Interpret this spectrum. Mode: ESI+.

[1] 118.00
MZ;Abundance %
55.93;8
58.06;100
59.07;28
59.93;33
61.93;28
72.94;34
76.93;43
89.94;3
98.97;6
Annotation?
Likely inorganic or metal-containing ion. A better scan would help confirm this. Estimated probability 0.78. tR 17.5 min.

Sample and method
Acquired on: ABI Sciex 5600 TripleTOF
This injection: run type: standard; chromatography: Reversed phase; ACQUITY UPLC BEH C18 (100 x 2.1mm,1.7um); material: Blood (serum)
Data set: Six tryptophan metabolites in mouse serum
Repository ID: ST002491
